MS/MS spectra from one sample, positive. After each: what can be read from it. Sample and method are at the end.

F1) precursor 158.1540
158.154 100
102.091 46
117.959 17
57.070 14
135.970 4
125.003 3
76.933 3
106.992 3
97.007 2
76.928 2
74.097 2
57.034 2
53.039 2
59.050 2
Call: C9H20NO+; most likely C9H19NO as [M+H]+. No structure assigned. (p = 0.88). RT 233 s.
Peak formulas, by exact mass: 57.034 = C3H5O+ (loss of C6H15N); 57.070 = C4H9+ (loss of C5H11NO); 74.097 = C4H12N+ (loss of C5H8O); 102.091 = C5H12NO+ (loss of C4H8); 158.154 = C9H20NO+ (precursor)

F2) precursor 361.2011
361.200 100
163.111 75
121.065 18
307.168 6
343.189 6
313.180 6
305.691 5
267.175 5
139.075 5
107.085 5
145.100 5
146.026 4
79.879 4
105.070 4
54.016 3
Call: Tentatively Cortisone, CC12CCC(=O)C=C1CCC1C2C(=O)CC2(C)C1CCC2(O)C(=O)CO (C21H28O5, [M+H]+). Likely class: Steroids and steroid derivatives. (p = 0.65). RT 232 s.
Peak formulas, by exact mass: 105.070 = C8H9+; 107.085 = C8H11+; 121.065 = C8H9O+; 139.075 = C8H11O2+; 163.111 = C11H15O+ (loss of C10H14O4); 307.168 = C21H23O2+ (loss of 3 H2O); 313.180 = C20H25O3+ (loss of CH4O2); 343.189 = C21H27O4+ (loss of H2O); 361.200 = C21H29O5+ (precursor)
Chance of each structure for C21H28O5 [M+H]+: 0.65 Cortisone, CC12CCC(=O)C=C1CCC1C2C(=O)CC2(C)C1CCC2(O)C(=O)CO; 0.35 something else

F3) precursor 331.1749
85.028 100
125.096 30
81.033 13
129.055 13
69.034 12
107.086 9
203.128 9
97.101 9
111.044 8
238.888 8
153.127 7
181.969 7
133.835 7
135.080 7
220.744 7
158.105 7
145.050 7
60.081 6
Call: Best ion formula, uncertain: C16H27O7+. A better scan would help confirm this. (p = 0.74). RT 233 s.
Peak formulas, by exact mass: 69.034 = C4H5O+; 81.033 = C5H5O+; 85.028 = C4H5O2+; 97.101 = C7H13+; 107.086 = C8H11+; 111.044 = C6H7O2+; 125.096 = C8H13O+; 129.055 = C6H9O3+; 135.080 = C9H11O+ (loss of C7H16O6); 145.050 = C6H9O4+ (loss of C10H18O3); 153.127 = C10H17O+ (loss of C6H10O6); 203.128 = C10H19O4+ (loss of C6H8O3)
Chance of each structure for C16H26O7 [M+H]+: 0.12 COC(=O)CCCCCCCC(=O)OC1COC2C(O)COC12 (in silico); 0.88 something else

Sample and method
Organism: Homo sapiens
MS platform: Q Exactive
Run details: method: C18 positive mode Q Exactive; sampling clock time: 17:20; time: Visit1; extract: methanol-water (4:1); material: blood plasma; clinical group: sleep deprivation
Data set: ONR Primary - Human-Plasma
